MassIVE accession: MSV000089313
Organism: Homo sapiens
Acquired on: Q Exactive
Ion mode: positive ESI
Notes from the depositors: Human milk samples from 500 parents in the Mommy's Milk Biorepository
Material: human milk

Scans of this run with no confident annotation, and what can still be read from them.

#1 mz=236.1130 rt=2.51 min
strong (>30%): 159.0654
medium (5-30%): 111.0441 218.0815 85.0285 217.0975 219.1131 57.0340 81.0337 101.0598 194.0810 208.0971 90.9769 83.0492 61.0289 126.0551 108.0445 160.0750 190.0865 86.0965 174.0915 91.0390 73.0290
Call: Ion formula probably C9H18NO6+.
Chance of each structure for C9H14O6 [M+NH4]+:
  triacetin, CC(=O)OCC(COC(C)=O)OC(C)=O: 26%
  CC(=O)OCC(=CC(O)C(C)O)C(=O)O (in silico): 3%
  something else: 71%

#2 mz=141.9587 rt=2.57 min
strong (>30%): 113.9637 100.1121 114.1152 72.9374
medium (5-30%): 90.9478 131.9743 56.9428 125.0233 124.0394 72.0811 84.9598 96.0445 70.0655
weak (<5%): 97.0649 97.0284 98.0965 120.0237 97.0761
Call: Reads as inorganic or metal-containing ion.

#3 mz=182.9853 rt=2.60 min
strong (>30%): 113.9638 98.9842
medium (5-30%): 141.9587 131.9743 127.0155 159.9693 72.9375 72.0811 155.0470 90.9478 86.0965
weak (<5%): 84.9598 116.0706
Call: Reads as inorganic or metal-containing ion.

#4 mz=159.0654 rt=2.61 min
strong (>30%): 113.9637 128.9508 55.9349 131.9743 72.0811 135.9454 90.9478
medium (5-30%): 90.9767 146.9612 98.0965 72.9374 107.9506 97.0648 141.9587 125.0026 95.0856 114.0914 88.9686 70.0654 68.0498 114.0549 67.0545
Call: Small ions: 114.0549 C5H8NO2+, 97.0648 C6H9O+, 68.0498 C4H6N+, 67.0545 C5H7+. No formula scored well. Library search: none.

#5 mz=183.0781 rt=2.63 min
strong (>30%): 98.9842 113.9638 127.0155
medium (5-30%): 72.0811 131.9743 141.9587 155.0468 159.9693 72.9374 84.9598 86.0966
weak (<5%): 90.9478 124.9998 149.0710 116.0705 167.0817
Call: Losses from the precursor: C2H4 to 155.0468, C4H8 to 127.0155. [M+H]+ of C6H15O4P, probably Triethyl phosphate, CCOP(=O)(OCC)OCC. Some main peaks are unassigned, so the spectrum may be mixed.

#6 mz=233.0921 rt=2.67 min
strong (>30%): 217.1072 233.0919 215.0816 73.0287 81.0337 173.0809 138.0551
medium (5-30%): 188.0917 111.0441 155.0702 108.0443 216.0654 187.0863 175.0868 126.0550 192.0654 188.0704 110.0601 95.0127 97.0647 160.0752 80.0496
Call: Losses from the precursor: NH3 to 216.0654, H2O to 215.0816, CH3NO to 188.0704, CH2O2 to 187.0863. Composition C12H13N2O3+; not identified further.

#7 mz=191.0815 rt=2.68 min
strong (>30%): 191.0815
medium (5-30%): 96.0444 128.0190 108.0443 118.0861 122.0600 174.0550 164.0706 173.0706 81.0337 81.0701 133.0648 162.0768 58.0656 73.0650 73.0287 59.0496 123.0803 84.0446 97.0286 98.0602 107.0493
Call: Losses from the precursor: NH3 to 174.0550, H2O to 173.0706, HCN to 164.0706. Ion formula probably C10H11N2O2+.

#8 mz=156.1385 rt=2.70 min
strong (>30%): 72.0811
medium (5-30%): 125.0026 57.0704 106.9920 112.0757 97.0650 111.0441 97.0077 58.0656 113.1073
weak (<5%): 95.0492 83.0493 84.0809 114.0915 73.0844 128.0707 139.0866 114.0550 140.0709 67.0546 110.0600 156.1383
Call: C9H18NO+; most likely C9H17NO as [M+H]+. No structure assigned.

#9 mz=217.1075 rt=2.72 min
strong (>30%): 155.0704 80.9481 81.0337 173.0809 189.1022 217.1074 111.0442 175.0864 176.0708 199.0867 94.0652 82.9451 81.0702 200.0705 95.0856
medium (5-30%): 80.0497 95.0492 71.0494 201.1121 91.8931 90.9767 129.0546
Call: Losses from the precursor: C6H10O4 to 71.0494. Ion formula probably C10H17O5+. This scan alone may not settle the call.

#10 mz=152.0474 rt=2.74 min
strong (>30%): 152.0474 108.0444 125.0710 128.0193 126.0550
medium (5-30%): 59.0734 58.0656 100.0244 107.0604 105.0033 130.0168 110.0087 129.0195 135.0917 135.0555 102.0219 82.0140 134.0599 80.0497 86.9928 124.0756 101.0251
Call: Composition C6H11KNO+; not identified further. Another ion of the same compound would help confirm this. Some main peaks are unassigned, so the spectrum may be mixed.

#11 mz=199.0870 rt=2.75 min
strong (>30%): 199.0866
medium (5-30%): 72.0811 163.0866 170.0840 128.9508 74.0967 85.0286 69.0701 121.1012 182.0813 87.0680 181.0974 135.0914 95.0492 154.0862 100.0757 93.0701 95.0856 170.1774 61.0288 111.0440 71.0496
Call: Small ions: 135.0914 C8H11N2+, 95.0856 C7H11+, 95.0492 C6H7O+, 93.0701 C7H9+, 71.0496 C4H7O+, 69.0701 C5H9+. Candidate ion formulas, none certain: C12H11N2O+ (score 0.66, explains 52%). Top candidate: [M+H]+ of C12H10N2O. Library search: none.

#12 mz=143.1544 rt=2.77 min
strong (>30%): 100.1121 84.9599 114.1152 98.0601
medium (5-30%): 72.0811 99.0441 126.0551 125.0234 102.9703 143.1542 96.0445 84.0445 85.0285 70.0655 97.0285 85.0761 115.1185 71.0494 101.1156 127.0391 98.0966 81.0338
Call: C8H19N2+; most likely C8H18N2 as [M+H]+. No structure assigned.

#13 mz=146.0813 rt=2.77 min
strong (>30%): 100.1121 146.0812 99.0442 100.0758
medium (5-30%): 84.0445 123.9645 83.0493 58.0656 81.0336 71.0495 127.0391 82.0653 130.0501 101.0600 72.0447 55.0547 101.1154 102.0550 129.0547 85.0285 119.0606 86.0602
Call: Losses from the precursor: CH3NO to 101.0600, CH2O2 to 100.0758, CH2O2 + H2O to 82.0653, C2H5NO2 to 71.0495. Composition C6H12NO3+; not identified further.
Chance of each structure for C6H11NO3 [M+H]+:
  5-oxo-norleucine, CC(=O)CCC(N)C(=O)O: 9%
  6-amino-2-oxohexanoic acid, NCCCCC(=O)C(=O)O: 3%
  something else: 88%

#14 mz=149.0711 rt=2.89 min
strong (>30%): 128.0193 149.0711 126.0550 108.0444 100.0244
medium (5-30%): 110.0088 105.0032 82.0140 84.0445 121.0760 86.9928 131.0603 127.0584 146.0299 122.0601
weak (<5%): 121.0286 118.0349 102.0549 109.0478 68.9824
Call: Losses from the precursor: CO to 121.0760. Ion formula probably C8H9N2O+. This scan alone may not settle the call. Some main peaks are unassigned, so the spectrum may be mixed.

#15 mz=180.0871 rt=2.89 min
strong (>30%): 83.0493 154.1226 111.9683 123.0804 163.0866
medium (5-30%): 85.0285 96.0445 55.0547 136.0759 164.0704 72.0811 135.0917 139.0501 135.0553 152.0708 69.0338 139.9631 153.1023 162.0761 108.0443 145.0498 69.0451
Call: Losses from the precursor: H2O to 162.0761, H2O + NH3 to 145.0498. Ion formula probably C6H14NO5+.

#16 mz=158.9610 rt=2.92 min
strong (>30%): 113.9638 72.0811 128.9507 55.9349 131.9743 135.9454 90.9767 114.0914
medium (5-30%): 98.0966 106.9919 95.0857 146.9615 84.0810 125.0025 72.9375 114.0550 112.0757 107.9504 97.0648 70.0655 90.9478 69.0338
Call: Reads as inorganic or metal-containing ion.

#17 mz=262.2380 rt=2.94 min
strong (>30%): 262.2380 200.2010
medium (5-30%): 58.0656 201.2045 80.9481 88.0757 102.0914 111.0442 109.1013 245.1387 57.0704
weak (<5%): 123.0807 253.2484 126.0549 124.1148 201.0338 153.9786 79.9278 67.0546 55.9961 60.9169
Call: Tentatively 2-[2-(2-hydroxyethoxy)ethyl-octylamino]ethanol, CCCCCCCCN(CCO)CCOCCO (C14H31NO3, [M+H]+).
Chance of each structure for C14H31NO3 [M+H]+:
  2-[2-(2-hydroxyethoxy)ethyl-octylamino]ethanol, CCCCCCCCN(CCO)CCOCCO: 63%
  something else: 37%

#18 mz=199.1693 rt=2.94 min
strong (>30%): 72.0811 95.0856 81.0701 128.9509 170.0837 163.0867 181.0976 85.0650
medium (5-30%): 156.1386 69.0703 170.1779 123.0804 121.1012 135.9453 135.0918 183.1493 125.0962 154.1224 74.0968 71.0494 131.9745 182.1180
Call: Ion formula probably C12H23O2+.

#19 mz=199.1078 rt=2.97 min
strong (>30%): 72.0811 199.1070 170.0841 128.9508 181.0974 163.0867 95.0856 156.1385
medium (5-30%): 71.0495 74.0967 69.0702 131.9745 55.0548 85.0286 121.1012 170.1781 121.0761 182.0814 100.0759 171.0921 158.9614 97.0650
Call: Losses from the precursor: NH3 to 182.0814, H2O to 181.0974, 2 H2O to 163.0867. Small ions: 121.1012 C9H13+, 121.0761 C7H9N2+, 95.0856 C7H11+, 85.0286 C4H5O2+, 74.0967 C4H12N+, 72.0811 C4H10N+, 71.0495 C4H7O+, 69.0702 C5H9+. No formula scored well. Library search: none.

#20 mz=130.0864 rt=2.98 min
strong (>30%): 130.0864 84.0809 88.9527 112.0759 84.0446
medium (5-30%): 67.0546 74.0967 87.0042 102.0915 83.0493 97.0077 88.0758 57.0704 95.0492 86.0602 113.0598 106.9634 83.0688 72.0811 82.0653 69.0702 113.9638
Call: Losses from the precursor: H2O to 112.0759, CO to 102.0915, CH2O2 to 84.0809, C2H6O to 84.0446. C6H12NO2+; most likely C6H11NO2 as [M+H]+. No structure assigned.

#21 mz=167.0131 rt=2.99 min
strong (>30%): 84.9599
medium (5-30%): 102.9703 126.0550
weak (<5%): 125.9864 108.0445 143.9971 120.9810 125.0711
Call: Probably not a sample metabolite as such: calcium adduct ion, CaC5H7N2O2+.

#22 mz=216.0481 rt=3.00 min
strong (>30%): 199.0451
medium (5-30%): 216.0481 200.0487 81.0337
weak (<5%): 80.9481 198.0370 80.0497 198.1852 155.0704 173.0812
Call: Tentatively 10H-phenothiazine 5-oxide, O=S1c2ccccc2Nc2ccccc21 (C12H9NOS, [M+H]+). Class: Benzothiazines.
Chance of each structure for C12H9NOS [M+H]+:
  10H-phenothiazine 5-oxide, O=S1c2ccccc2Nc2ccccc21: 67%
  10-oxido-10H-phenothiazin-10-ium, [O-][NH+]1c2ccccc2Sc2ccccc21: 10%
  something else: 23%
